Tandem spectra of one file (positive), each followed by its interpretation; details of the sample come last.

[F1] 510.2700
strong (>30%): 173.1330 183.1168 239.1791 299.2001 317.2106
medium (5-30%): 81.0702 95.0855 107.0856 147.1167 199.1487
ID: Fragment formulas: 317.2106 C20H29O3+, 299.2001 C20H27O2+, 239.1791 C18H23+, 183.1168 C14H15+, 173.1330 C13H17+, 107.0856 C8H11+. Best ion formula, uncertain: C26H40NO9+. Observed at 287 s.

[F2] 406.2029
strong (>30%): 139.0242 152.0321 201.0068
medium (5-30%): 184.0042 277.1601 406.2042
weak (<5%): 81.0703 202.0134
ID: Fragments: 277.1601 C15H26NaOS+, 152.0321 C5H7NNaO3+. Best ion formula, uncertain: C20H33NNaO4S+. Likely class: Prenol lipids. Observed at 286 s.

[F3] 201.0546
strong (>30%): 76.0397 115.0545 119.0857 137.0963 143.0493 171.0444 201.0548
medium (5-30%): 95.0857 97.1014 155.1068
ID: Neutral losses: CH2O to 171.0444, C3H2O3 to 115.0545. Low-mass fragments fit 115.0545 C9H7+, 76.0397 C2H6NO2+. No formula scored well. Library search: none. Observed at 285 s.

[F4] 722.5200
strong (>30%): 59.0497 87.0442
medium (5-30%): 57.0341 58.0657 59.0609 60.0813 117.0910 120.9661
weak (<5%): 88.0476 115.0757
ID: Low-mass fragments fit 117.0910 C6H13O2+, 87.0442 C4H7O2+, 60.0813 C3H10N+, 59.0609 C2H7N2+, 59.0497 C3H7O+. No formula scored well. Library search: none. Observed at 360 s.

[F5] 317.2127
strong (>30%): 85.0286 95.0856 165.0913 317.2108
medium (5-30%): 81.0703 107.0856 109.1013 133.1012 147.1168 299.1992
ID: Main product ions: 165.0913 C10H13O2+, 95.0856 C7H11+, 85.0286 C4H5O2+, 81.0703 C6H9+. Best ion formula, uncertain: C20H29O3+. Observed at 288 s.

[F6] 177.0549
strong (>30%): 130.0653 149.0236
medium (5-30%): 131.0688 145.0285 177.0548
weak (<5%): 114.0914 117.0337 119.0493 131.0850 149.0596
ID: Neutral losses: C2H4 to 149.0236, CH4O to 145.0285. Best ion formula, uncertain: C10H9O3+. Possibly formed in the source. Observed at 264 s.

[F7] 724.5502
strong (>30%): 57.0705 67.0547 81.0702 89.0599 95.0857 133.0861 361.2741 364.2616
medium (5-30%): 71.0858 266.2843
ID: Low-mass fragments fit 133.0861 C6H13O3+, 95.0857 C7H11+, 89.0599 C4H9O2+, 81.0702 C6H9+, 57.0705 C4H9+. Often a marker: 133.0861 (polyethylene glycol unit), 89.0599 (polyethylene glycol unit); isomers are possible. Ranked ion formulas (unconfirmed): C38H79NO9P+ 0.15. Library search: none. Observed at 320 s.

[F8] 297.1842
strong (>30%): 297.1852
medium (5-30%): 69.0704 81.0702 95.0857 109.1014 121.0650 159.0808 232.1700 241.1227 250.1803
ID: Neutral losses: C4H8 to 241.1227. Peaks explained: 241.1227 C16H17O2+, 159.0808 C11H11O+, 109.1014 C8H13+, 95.0857 C7H11+, 81.0702 C6H9+, 69.0704 C5H9+. Tentatively 4-Oxoretinoic acid, CC(C=CC1=C(C)C(=O)CCC1(C)C)=CC=CC(C)=CC(=O)O or a related isomer (C20H26O3, [M+H-H2O]+). Observed at 264 s.
Chance of each structure for C20H26O3 [M+H-H2O]+: 4-Oxoretinoic acid, CC(C=CC1=C(C)C(=O)CCC1(C)C)=CC=CC(C)=CC(=O)O, p=0.44; none of these, p=0.56

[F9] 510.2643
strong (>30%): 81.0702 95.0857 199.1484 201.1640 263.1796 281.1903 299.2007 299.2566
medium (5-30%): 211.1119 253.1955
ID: Low-mass fragments fit 95.0857 C7H11+, 81.0702 C6H9+. Ranked ion formulas (unconfirmed): C25H40N3O6S+ 0.14. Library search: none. Observed at 272 s.

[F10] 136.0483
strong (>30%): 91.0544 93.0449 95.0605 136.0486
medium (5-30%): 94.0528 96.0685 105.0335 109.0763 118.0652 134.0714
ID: Ion formula C4H7N3NaO+; adduct and structure open. Another ion of the same compound would help confirm this. Observed at 359 s.

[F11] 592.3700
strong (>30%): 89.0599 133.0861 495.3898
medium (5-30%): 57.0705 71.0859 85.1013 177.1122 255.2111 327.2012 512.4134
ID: Neutral losses: SO3 to 512.4134. Main product ions: 495.3898 C26H55O8+, 133.0861 C6H13O3+, 89.0599 C4H9O2+, 71.0859 C5H11+. Tentatively CCCCCCCCCCCCOCCOCCOCCOCCOCCOCCOCCOS(=O)(=O)O or a related isomer (C26H54O11S, [M+NH4]+). Likely class: Organic sulfuric acids and derivatives. Observed at 319 s.
Chance of each structure for C26H54O11S [M+NH4]+: CCCCCCCCCCCCOCCOCCOCCOCCOCCOCCOCCOS(=O)(=O)O, p=0.55; none of these, p=0.45

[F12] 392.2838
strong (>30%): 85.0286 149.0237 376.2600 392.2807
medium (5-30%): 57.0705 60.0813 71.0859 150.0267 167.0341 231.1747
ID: Low-mass fragments fit 85.0286 C4H5O2+, 71.0859 C5H11+, 60.0813 C3H10N+, 57.0705 C4H9+. Often a marker: 85.0286 (the acylcarnitine marker); isomers are possible. No formula scored well. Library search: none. Observed at 278 s.

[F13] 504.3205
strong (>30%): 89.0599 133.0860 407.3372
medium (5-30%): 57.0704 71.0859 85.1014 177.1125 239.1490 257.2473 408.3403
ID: Fragment formulas: 407.3372 C22H47O6+, 133.0860 C6H13O3+, 89.0599 C4H9O2+. Likely C12-alkyl-5-ethoxy-sulfate, CCCCCCCCCCCCOCCOCCOCCOCCOCCOS(=O)(=O)O or a close isomer (C22H46O9S, [M+NH4]+). Likely class: Organic sulfuric acids and derivatives. Observed at 316 s.
Chance of each structure for C22H46O9S [M+NH4]+: C12-alkyl-5-ethoxy-sulfate, CCCCCCCCCCCCOCCOCCOCCOCCOCCOS(=O)(=O)O, p=0.73; none of these, p=0.27

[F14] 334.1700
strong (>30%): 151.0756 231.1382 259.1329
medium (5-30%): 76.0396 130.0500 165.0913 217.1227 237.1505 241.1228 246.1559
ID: Best ion formula, uncertain: C15H28NO5S+. A better scan would help confirm this. Observed at 238 s.

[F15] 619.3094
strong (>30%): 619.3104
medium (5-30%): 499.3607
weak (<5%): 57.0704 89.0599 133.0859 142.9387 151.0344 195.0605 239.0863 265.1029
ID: Low-mass fragments fit 89.0599 C4H9O2+, 57.0704 C4H9+. Often a marker: 89.0599 (polyethylene glycol unit); isomers are possible. No formula scored well. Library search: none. Observed at 316 s.

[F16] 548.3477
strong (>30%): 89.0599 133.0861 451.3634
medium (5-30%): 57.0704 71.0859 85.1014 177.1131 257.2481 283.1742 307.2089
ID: Assigned ions: 133.0861 C6H13O3+, 89.0599 C4H9O2+. Tentatively CCCCCCCCCCCCOCCOCCOCCOCCOCCOCCOS(=O)(=O)O or a related isomer (C24H50O10S, [M+NH4]+). Likely class: Organic sulfuric acids and derivatives. Observed at 320 s.
Chance of each structure for C24H50O10S [M+NH4]+: CCCCCCCCCCCCOCCOCCOCCOCCOCCOCCOS(=O)(=O)O, p=0.58; none of these, p=0.42

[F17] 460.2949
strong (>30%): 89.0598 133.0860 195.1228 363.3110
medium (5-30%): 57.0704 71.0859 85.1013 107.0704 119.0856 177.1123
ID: Fragment formulas: 363.3110 C20H43O5+, 195.1228 C8H19O5+, 133.0860 C6H13O3+, 89.0598 C4H9O2+. Likely CCCCCCCCCCCCOCCOCCOCCOCCOS(=O)(=O)O or a close isomer (C20H42O8S, [M+NH4]+). Likely class: Organic sulfuric acids and derivatives. Observed at 315 s.
Chance of each structure for C20H42O8S [M+NH4]+: CCCCCCCCCCCCOCCOCCOCCOCCOS(=O)(=O)O, p=0.74; none of these, p=0.26

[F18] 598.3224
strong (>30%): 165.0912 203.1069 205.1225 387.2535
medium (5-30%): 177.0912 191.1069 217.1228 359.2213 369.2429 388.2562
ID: Ranked ion formulas (unconfirmed): C30H48NO11+ 0.74. The first would be C30H44O11 as [M+NH4]+. Under C30H48NO11+: peaks explained: 387.2535 C24H35O4+, 165.0912 C10H13O2+. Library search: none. Observed at 268 s.

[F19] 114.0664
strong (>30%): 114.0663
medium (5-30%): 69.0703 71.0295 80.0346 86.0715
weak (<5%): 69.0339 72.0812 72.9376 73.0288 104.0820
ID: Neutral losses: CO to 86.0715. Best ion formula, uncertain: C4H8N3O+. Observed at 250 s.

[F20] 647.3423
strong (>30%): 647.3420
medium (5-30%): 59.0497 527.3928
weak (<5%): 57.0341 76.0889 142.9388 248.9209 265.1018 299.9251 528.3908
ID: Low-mass fragments fit 59.0497 C3H7O+, 57.0341 C3H5O+. No formula scored well. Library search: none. Observed at 344 s.

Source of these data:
Species: Homo sapiens
MS platform: Q Exactive
Preparation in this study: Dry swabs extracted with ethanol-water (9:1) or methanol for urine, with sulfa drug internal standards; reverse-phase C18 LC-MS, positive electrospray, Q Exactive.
This injection: material: urine; method: C18 positive ESI, Q Exactive; clinical group: healthy; extract: methanol
Title: Amerindians UrbanizationGradient
